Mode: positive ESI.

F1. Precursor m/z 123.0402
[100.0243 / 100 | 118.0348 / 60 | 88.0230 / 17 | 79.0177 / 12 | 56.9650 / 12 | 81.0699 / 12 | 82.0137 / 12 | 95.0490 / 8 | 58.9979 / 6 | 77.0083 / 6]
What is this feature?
Reads as magnesium adduct ion (MgC4H7N2O+). Estimated probability 0.92. Observed at 770 s.

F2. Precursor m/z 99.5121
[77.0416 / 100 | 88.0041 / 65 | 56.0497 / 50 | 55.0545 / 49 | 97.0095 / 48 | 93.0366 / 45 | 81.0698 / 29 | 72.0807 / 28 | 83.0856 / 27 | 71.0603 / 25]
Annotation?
No annotation. Observed at 775 s.

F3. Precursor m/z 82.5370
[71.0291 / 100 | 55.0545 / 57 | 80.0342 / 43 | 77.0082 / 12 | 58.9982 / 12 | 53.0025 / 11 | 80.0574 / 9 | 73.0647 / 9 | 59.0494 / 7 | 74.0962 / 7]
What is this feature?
No annotation. Observed at 782 s.

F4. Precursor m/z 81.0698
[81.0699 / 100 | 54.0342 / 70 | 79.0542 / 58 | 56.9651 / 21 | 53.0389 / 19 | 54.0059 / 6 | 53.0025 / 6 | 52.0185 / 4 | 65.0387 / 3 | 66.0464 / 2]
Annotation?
The ion is C6H9+. Possibly formed in the source. Observed at 787 s.

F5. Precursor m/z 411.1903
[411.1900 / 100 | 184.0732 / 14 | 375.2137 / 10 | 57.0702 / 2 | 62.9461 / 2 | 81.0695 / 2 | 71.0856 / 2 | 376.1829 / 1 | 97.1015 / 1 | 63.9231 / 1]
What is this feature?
Losses from the precursor: HCl to 375.2137. Fragments with one fitting formula: 97.1015 C7H13+, 81.0695 C6H9+, 71.0856 C5H11+, 57.0702 C4H9+. Observed at 787 s.

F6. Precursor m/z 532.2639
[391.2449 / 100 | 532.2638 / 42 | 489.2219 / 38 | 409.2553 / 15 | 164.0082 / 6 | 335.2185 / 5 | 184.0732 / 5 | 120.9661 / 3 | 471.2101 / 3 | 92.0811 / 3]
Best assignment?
A weak lead: LPE 18:2;O2, C23H44NO9P, [M+Na]+. Estimated probability 0.77. Observed at 792 s.
Assigned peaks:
- m/z 532.2638 C23H44NNaO9P+ (precursor)
- m/z 489.2219 C21H39NaO9P+ (C2H5N lost)
- m/z 409.2553 C21H38NaO6+ (C2H6NO3P lost)
- m/z 391.2449 C21H36NaO5+ (C2H8NO4P lost)
- m/z 335.2185 C18H32NaO4+ (C5H12NO5P lost)
- m/z 164.0082 C2H8NNaO4P+

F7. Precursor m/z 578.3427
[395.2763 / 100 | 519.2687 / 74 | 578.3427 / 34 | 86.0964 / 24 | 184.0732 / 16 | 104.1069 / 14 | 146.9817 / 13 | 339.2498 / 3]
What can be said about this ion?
A weak lead: LPC 18:0;O2, C26H54NO9P, [M+Na]+. Estimated probability 0.62. Observed at 802 s.
Assigned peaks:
- m/z 578.3427 C26H54NNaO9P+ (precursor)
- m/z 519.2687 C23H45NaO9P+ (C3H9N lost)
- m/z 395.2763 C21H40NaO5+ (C5H14NO4P lost)
- m/z 146.9817 C2H5NaO4P+
- m/z 104.1069 C5H14NO+
- m/z 86.0964 C5H12N+

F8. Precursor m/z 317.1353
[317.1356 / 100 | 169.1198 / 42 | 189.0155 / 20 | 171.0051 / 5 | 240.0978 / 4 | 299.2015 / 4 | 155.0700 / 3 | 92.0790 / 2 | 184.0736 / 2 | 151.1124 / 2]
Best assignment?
Tentatively Mono(2-ethyl-5-hydroxyhexyl)phthalate, CCC(CCC(C)O)COC(=O)c1ccccc1C(=O)O or a related isomer (C16H22O5, [M+Na]+). Likely class: Benzene and substituted derivatives. Estimated probability 0.65. Observed at 805 s.
Assigned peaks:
- m/z 317.1356 C16H22NaO5+ (precursor)
- m/z 189.0155 C8H6NaO4+ (C8H16O lost)
- m/z 169.1198 C8H18NaO2+ (C8H4O3 lost)
- m/z 155.0700 C8H11O3+ (C8H11NaO2 lost)
- m/z 151.1124 C10H15O+ (C6H7NaO4 lost)
Ranked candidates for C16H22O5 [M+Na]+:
- 0.39 Mono(2-ethyl-5-hydroxyhexyl)phthalate, CCC(CCC(C)O)COC(=O)c1ccccc1C(=O)O
- 0.04 2-[2-(2-hydroxyethyl)hexoxycarbonyl]benzoic acid, CCCCC(CCO)COC(=O)c1ccccc1C(=O)O
- 0.57 not listed

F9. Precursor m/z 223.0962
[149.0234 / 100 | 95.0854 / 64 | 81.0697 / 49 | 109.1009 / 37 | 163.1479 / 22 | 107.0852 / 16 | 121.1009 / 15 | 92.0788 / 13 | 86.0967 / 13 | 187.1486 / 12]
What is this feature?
Fragments with one fitting formula: 121.1009 C9H13+, 109.1009 C8H13+, 107.0852 C8H11+, 95.0854 C7H11+, 86.0967 C5H12N+, 81.0697 C6H9+. Observed at 811 s.

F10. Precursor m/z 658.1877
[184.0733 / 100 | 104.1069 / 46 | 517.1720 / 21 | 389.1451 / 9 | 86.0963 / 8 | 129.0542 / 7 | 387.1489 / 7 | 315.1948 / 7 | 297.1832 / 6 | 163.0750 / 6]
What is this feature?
Fragments with one fitting formula: 129.0542 C6H9O3+, 104.1069 C5H14NO+, 86.0963 C5H12N+. Commonly read as 104.1069 (choline), though other structures fit. Tentative formulas, best first: C28H37NO15P+ (score 0.12, explains 100%). Observed at 811 s.

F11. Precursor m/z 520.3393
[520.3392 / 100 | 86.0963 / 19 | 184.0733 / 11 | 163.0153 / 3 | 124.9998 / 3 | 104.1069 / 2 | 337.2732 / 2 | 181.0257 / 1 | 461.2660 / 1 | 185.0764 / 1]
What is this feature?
Ion C26H51NO7P+, likely [M+H]+ of C26H50NO7P; structure open. Estimated probability 0.94. Observed at 815 s.
Assigned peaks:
- m/z 520.3392 C26H51NO7P+ (precursor)
- m/z 461.2660 C23H42O7P+ (C3H9N lost)
- m/z 337.2732 C21H37O3+ (C5H14NO4P lost)
- m/z 184.0733 C5H15NO4P+
- m/z 181.0257 C5H10O5P+
- m/z 163.0153 C5H8O4P+
- m/z 124.9998 C2H6O4P+
- m/z 104.1069 C5H14NO+
- m/z 86.0963 C5H12N+

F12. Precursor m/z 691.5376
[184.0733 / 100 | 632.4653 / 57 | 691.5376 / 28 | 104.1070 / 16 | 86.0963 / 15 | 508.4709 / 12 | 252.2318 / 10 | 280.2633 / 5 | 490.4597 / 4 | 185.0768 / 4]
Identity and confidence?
A weak lead: SM 32:1;O3, C37H75N2O7P, [M+H]+. Estimated probability 0.58. Observed at 834 s.
Assigned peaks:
- m/z 691.5376 C37H76N2O7P+ (precursor)
- m/z 632.4653 C34H67NO7P+ (C3H9N lost)
- m/z 508.4709 C32H62NO3+ (C5H14NO4P lost)
- m/z 490.4597 C32H60NO2+
- m/z 280.2633 C18H34NO+
- m/z 252.2318 C16H30NO+
- m/z 184.0733 C5H15NO4P+
- m/z 104.1070 C5H14NO+
- m/z 86.0963 C5H12N+

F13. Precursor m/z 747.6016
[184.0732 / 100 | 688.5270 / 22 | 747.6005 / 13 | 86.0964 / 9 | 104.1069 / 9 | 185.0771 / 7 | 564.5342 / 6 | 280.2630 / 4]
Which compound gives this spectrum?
Losses from the precursor: C3H9N to 688.5270. Fragments with one fitting formula: 104.1069 C5H14NO+, 86.0964 C5H12N+. Tentative formulas, best first: C41H84N2O7P+ (score 0.36, explains 97%). Observed at 840 s.

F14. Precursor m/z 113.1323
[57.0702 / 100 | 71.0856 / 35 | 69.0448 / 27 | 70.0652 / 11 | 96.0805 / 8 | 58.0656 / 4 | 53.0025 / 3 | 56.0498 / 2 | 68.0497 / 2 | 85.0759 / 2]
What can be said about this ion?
The ion at 57.0702 would be the monomer if this is a proton-bound dimer. Losses from the precursor: C3H6 to 71.0856, C4H8 to 57.0702. Fragments with one fitting formula: 71.0856 C5H11+, 57.0702 C4H9+. Observed at 858 s.

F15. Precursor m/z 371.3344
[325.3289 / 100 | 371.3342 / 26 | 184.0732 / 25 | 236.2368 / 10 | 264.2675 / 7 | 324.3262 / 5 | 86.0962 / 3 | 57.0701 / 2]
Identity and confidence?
Tentative composition C22H44NO3+. The selected precursor is its M+1 isotope peak. Observed at 881 s.

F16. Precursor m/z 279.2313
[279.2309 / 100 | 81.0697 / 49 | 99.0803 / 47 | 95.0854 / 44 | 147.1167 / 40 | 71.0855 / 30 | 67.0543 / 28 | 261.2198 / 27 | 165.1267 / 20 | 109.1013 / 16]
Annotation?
The ion is C18H31O2+. Estimated probability 1.00. Observed at 886 s.
Assigned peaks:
- m/z 279.2309 C18H31O2+ (precursor)
- m/z 165.1267 C11H17O+ (C7H14O lost)
- m/z 147.1167 C11H15+ (C7H16O2 lost)
- m/z 109.1013 C8H13+ (C10H18O2 lost)
- m/z 99.0803 C6H11O+ (C12H20O lost)
- m/z 95.0854 C7H11+ (C11H20O2 lost)
- m/z 81.0697 C6H9+ (C12H22O2 lost)
- m/z 71.0855 C5H11+
- m/z 67.0543 C5H7+

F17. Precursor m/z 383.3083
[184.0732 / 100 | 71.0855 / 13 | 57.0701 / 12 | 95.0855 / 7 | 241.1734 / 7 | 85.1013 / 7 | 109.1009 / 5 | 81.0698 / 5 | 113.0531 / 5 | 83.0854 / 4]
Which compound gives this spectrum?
Fragments with one fitting formula: 109.1009 C8H13+, 95.0855 C7H11+, 85.1013 C6H13+, 81.0698 C6H9+, 71.0855 C5H11+, 57.0701 C4H9+. Observed at 887 s.

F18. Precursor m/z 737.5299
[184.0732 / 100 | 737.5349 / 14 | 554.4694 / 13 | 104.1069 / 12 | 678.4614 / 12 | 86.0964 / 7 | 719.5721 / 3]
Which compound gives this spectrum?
Fragments with one fitting formula: 104.1069 C5H14NO+, 86.0964 C5H12N+. Observed at 888 s.

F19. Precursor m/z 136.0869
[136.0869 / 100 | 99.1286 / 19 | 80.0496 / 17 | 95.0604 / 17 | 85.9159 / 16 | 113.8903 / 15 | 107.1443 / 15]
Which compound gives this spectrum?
Tentative composition C7H10N3+. Observed at 892 s.

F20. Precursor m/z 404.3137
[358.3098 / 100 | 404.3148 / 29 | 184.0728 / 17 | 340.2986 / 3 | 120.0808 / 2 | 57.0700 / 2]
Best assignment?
Losses from the precursor: CH2O2 to 358.3098. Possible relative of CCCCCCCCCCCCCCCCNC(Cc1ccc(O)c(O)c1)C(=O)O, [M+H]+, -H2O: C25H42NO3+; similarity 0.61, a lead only. Observed at 916 s.

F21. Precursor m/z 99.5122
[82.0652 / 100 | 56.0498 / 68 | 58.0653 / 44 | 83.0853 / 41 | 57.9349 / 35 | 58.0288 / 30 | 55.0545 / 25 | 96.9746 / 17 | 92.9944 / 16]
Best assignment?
Not annotated. Observed at 916 s.

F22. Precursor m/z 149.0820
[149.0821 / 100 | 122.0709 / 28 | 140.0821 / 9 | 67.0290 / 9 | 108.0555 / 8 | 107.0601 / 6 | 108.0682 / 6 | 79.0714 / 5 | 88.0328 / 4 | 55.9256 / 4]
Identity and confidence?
Ion C7H9N4+, likely [M+H]+ of C7H8N4; structure open. Estimated probability 0.88. Observed at 945 s.
Assigned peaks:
- m/z 149.0821 C7H9N4+ (precursor)
- m/z 122.0709 C6H8N3+ (HCN lost)
- m/z 108.0682 C6H8N2+•
- m/z 108.0555 C5H6N3+ (C2H3N lost)
- m/z 107.0601 C6H7N2+ (CH2N2 lost)
- m/z 67.0290 C3H3N2+ (C4H6N2 lost)

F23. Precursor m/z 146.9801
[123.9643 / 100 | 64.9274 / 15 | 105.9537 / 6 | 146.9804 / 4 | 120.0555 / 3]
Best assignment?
Reads as magnesium adduct ion (MgC2H4N2O2Cl+). Estimated probability 0.69. Observed at 949 s.

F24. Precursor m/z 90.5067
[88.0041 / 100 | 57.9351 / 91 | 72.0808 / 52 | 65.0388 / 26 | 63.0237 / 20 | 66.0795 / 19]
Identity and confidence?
Unknown. Observed at 981 s.

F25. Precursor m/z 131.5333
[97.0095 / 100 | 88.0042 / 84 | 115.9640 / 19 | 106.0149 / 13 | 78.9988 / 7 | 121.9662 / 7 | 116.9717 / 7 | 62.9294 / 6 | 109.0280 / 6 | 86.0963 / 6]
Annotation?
No confident match or formula. Observed at 1065 s.

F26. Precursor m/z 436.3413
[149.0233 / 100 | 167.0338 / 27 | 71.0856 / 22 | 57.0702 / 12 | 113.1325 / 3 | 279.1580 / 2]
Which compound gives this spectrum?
Ion C26H46NO4+, likely [M+NH4]+ of C26H42O4; structure open. Estimated probability 0.93. Observed at 1073 s.
Assigned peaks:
- m/z 167.0338 C8H7O4+
- m/z 149.0233 C8H5O3+
- m/z 71.0856 C5H11+
- m/z 57.0702 C4H9+
Ranked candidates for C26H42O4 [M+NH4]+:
- 0.11 Dinonyl phthalate, CCCCCCCCCOC(=O)c1ccccc1C(=O)OCCCCCCCCC
- 0.05 Octyl decyl phthalate, CCCCCCCCCCOC(=O)c1ccccc1C(=O)OCCCCCCCC
- 0.04 1-O-heptyl 2-O-undecyl benzene-1,2-dicarboxylate, CCCCCCCCCCCOC(=O)c1ccccc1C(=O)OCCCCCCC
- 0.03 bis(2-ethylheptyl) benzene-1,2-dicarboxylate, CCCCCC(CC)COC(=O)c1ccccc1C(=O)OCC(CC)CCCCC
- 0.77 not listed

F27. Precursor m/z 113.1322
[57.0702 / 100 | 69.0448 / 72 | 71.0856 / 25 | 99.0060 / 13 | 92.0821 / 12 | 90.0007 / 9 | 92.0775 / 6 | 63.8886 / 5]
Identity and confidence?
Tentative composition C8H17+. This spectrum alone may not be enough to confirm it. Estimated probability 0.82. Observed at 1076 s.
Assigned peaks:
- m/z 71.0856 C5H11+ (C3H6 lost)
- m/z 57.0702 C4H9+ (C4H8 lost)

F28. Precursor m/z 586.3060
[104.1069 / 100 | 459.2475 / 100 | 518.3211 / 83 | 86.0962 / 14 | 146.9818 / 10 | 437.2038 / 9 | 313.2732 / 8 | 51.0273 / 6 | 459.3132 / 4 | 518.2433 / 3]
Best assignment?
Fragments with one fitting formula: 104.1069 C5H14NO+, 86.0962 C5H12N+. Commonly read as 104.1069 (choline), though other structures fit. Observed at 1077 s.

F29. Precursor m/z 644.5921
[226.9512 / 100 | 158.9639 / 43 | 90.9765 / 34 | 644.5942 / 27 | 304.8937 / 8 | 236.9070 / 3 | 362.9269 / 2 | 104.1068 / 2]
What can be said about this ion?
Reads as inorganic or metal-containing ion. Estimated probability 0.65. Observed at 1080 s.

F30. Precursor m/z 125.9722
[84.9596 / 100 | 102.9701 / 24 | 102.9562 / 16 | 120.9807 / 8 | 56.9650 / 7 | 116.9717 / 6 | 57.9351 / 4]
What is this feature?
Reads as inorganic or metal-containing ion. Estimated probability 0.80. Observed at 1080 s.

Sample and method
Species: Homo sapiens
Sample metadata: method: LC-MS/MS positive, data-dependent MS2 setting IE0; material: plasma
Dataset: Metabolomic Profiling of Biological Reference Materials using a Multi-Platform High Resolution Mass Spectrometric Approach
Keywords: Metabolomics, Biofluid
